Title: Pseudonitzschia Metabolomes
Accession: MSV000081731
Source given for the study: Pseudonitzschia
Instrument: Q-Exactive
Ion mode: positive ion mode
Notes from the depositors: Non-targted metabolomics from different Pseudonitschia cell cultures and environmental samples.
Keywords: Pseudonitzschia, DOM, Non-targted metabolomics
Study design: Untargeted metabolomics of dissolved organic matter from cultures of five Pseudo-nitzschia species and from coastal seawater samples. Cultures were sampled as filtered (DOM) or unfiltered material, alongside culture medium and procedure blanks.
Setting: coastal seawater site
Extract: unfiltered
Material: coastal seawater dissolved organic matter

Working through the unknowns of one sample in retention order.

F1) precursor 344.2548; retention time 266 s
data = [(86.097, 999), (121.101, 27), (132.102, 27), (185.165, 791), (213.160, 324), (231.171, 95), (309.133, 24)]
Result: Fragments with one fitting formula: 86.097 C5H12N+. Possible markers: 86.097 (leucine or isoleucine immonium). Formula: undetermined. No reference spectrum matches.

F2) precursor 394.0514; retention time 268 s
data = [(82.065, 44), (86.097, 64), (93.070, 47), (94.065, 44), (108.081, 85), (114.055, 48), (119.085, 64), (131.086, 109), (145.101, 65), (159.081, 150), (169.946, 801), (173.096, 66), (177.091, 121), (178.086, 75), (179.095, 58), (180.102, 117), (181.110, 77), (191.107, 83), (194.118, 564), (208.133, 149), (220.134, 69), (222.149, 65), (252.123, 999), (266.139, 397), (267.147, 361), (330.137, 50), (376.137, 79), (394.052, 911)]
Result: Fragments with one fitting formula: 145.101 C11H13+, 131.086 C10H11+, 119.085 C9H11+, 108.081 C7H10N+, 86.097 C5H12N+. Formula: undetermined. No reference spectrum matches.

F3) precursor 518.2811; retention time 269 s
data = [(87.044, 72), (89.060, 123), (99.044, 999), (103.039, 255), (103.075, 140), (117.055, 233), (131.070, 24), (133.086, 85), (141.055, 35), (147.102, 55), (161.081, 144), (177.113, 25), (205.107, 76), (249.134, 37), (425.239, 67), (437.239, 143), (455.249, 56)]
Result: Fragments with one fitting formula: 147.102 C7H15O3+, 117.055 C5H9O3+, 103.039 C4H7O3+, 99.044 C5H7O2+, 89.060 C4H9O2+, 87.044 C4H7O2+. Formula: undetermined. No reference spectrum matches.

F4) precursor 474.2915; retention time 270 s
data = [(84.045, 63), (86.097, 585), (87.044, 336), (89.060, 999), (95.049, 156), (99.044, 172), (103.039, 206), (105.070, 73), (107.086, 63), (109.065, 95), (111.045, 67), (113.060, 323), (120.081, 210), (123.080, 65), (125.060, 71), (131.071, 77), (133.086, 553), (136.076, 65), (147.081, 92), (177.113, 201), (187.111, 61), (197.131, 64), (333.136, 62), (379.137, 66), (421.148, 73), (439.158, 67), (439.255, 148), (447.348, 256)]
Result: Fragments with one fitting formula: 133.086 C6H13O3+, 120.081 C8H10N+, 113.060 C6H9O2+, 103.039 C4H7O3+, 95.049 C6H7O+, 89.060 C4H9O2+, 87.044 C4H7O2+, 86.097 C5H12N+. Possible markers: 133.086 (polyethylene glycol unit), 120.081 (phenylalanine immonium), 89.060 (polyethylene glycol unit). Formula: undetermined. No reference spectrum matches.

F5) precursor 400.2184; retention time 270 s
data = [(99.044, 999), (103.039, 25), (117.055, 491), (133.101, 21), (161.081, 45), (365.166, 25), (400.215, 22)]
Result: Fragments with one fitting formula: 117.055 C5H9O3+, 99.044 C5H7O2+. Formula: undetermined. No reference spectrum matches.

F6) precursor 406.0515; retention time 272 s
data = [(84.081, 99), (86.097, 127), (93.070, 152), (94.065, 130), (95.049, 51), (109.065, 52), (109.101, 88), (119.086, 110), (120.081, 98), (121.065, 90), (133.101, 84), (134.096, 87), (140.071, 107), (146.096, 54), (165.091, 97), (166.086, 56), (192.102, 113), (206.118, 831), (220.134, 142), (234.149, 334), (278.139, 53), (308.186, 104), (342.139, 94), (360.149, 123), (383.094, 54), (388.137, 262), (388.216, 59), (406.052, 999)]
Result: Fragments with one fitting formula: 140.071 C7H10NO2+, 121.065 C8H9O+, 120.081 C8H10N+, 119.086 C9H11+, 94.065 C6H8N+, 93.070 C7H9+, 86.097 C5H12N+, 84.081 C5H10N+. Possible markers: 86.097 (leucine or isoleucine immonium). Formula: undetermined. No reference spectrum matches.

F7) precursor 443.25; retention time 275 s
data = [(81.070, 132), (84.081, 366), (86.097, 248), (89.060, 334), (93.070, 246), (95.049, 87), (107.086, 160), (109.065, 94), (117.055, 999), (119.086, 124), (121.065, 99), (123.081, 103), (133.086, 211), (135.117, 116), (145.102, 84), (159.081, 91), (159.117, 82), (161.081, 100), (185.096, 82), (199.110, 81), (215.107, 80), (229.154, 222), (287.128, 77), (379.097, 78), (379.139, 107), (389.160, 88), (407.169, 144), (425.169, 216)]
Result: Fragments with one fitting formula: 133.086 C6H13O3+, 117.055 C5H9O3+, 107.086 C8H11+, 93.070 C7H9+, 89.060 C4H9O2+, 86.097 C5H12N+, 84.081 C5H10N+, 81.070 C6H9+. Possible markers: 133.086 (polyethylene glycol unit), 89.060 (polyethylene glycol unit), 86.097 (leucine or isoleucine immonium). Formula: undetermined. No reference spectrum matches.

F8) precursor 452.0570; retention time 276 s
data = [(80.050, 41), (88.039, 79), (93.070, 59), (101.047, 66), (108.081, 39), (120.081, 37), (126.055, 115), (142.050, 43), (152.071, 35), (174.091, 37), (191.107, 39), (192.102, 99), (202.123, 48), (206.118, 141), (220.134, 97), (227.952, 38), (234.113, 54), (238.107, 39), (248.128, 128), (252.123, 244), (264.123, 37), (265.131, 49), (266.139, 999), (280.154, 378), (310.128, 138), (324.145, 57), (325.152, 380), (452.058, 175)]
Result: Fragments with one fitting formula: 126.055 C6H8NO2+, 93.070 C7H9+, 88.039 C3H6NO2+. Formula: undetermined. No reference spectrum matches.

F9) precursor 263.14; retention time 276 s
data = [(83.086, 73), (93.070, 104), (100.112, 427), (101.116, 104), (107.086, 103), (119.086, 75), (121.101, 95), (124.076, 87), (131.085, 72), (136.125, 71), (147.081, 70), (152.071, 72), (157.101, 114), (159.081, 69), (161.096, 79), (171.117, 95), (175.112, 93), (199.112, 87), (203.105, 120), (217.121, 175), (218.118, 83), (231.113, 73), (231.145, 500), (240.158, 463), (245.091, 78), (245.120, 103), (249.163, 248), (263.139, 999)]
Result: Fragments with one fitting formula: 171.117 C13H15+, 157.101 C12H13+, 124.076 C7H10NO+, 121.101 C9H13+, 119.086 C9H11+, 107.086 C8H11+, 100.112 C6H14N+, 93.070 C7H9+. Formula: undetermined. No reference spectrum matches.

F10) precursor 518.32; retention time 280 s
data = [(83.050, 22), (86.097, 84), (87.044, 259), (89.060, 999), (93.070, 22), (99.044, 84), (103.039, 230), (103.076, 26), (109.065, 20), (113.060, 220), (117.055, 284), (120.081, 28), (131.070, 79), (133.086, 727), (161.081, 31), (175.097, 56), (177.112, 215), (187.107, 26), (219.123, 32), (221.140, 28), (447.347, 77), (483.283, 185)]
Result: Fragments with one fitting formula: 133.086 C6H13O3+, 117.055 C5H9O3+, 103.039 C4H7O3+, 99.044 C5H7O2+, 89.060 C4H9O2+, 87.044 C4H7O2+, 86.097 C5H12N+. Possible markers: 133.086 (polyethylene glycol unit), 89.060 (polyethylene glycol unit). Formula: undetermined. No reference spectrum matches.

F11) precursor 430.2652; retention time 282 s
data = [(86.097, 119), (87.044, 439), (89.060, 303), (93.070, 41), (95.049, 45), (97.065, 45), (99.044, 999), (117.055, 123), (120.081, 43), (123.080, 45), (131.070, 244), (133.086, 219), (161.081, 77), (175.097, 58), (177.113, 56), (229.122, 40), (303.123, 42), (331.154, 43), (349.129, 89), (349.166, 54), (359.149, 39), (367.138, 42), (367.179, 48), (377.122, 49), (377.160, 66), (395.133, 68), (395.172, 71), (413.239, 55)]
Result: Fragments with one fitting formula: 133.086 C6H13O3+, 117.055 C5H9O3+, 99.044 C5H7O2+, 89.060 C4H9O2+, 87.044 C4H7O2+, 86.097 C5H12N+. Possible markers: 133.086 (polyethylene glycol unit), 89.060 (polyethylene glycol unit). Formula: undetermined. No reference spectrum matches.

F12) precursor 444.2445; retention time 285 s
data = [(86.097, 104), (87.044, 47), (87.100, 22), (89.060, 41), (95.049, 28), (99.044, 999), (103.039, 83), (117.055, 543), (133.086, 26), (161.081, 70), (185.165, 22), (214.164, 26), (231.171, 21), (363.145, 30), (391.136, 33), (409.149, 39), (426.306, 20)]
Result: Fragments with one fitting formula: 117.055 C5H9O3+, 103.039 C4H7O3+, 99.044 C5H7O2+, 86.097 C5H12N+. Formula: undetermined. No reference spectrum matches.

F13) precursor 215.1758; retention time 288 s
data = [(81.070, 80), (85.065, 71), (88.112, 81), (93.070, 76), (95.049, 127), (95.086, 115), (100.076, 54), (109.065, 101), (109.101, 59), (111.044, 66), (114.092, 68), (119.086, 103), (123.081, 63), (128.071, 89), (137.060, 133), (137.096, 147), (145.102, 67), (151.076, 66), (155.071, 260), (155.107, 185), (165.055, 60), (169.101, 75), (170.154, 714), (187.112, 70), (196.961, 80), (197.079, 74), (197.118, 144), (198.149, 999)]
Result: Fragments with one fitting formula: 128.071 C6H10NO2+, 114.092 C6H12NO+, 109.101 C8H13+, 95.086 C7H11+, 93.070 C7H9+, 88.112 C5H14N+, 85.065 C5H9O+, 81.070 C6H9+. Formula: undetermined. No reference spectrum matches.

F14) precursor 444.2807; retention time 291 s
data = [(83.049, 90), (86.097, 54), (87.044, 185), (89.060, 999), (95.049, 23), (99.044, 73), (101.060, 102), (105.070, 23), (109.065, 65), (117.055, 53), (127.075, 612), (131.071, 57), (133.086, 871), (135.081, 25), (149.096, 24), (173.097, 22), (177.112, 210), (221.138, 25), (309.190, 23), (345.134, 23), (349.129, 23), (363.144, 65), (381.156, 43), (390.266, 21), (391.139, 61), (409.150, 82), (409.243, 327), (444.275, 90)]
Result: Fragments with one fitting formula: 133.086 C6H13O3+, 131.071 C6H11O3+, 127.075 C7H11O2+, 109.065 C7H9O+, 99.044 C5H7O2+, 89.060 C4H9O2+, 87.044 C4H7O2+, 86.097 C5H12N+. Possible markers: 133.086 (polyethylene glycol unit), 89.060 (polyethylene glycol unit). Formula: undetermined. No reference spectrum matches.

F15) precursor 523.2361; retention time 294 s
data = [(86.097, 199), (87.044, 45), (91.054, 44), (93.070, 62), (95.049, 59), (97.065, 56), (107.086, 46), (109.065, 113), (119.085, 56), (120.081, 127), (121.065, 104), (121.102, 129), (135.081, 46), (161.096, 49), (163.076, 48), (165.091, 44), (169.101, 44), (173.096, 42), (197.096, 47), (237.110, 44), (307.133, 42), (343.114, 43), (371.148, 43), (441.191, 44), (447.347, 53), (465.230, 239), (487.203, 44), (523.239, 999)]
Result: Fragments with one fitting formula: 121.102 C9H13+, 120.081 C8H10N+, 119.085 C9H11+, 109.065 C7H9O+, 97.065 C6H9O+, 95.049 C6H7O+, 93.070 C7H9+, 86.097 C5H12N+. Possible markers: 120.081 (phenylalanine immonium), 86.097 (leucine or isoleucine immonium). Formula: undetermined. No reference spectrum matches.

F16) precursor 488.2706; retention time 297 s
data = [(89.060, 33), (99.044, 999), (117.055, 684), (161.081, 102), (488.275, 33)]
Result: Fragments with one fitting formula: 117.055 C5H9O3+, 99.044 C5H7O2+. Formula: undetermined. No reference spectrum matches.

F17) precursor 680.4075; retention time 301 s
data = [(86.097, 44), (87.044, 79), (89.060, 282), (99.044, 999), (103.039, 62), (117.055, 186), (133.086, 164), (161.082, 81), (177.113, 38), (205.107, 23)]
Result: Fragments with one fitting formula: 133.086 C6H13O3+, 117.055 C5H9O3+, 103.039 C4H7O3+, 99.044 C5H7O2+, 89.060 C4H9O2+, 87.044 C4H7O2+. Possible markers: 133.086 (polyethylene glycol unit), 89.060 (polyethylene glycol unit). Formula: undetermined. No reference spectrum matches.

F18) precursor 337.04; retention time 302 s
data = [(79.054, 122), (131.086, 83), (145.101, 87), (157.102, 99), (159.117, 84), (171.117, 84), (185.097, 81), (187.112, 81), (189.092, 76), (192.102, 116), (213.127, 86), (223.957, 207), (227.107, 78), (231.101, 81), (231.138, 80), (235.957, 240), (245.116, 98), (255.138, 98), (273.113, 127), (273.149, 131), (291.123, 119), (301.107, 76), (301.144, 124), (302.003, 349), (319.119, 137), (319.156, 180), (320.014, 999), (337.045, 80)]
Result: Fragments with one fitting formula: 131.086 C10H11+, 79.054 C6H7+. Formula: undetermined. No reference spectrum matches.

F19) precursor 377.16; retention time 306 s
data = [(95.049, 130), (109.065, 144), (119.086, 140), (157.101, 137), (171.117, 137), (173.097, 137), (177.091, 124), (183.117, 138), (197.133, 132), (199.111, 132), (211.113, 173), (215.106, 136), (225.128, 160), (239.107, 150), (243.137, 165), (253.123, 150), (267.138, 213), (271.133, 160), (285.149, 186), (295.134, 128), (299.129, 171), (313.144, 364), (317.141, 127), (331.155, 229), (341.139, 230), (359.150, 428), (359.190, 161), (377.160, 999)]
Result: Fragments with one fitting formula: 171.117 C13H15+, 157.101 C12H13+, 119.086 C9H11+, 109.065 C7H9O+. Formula: undetermined. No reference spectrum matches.
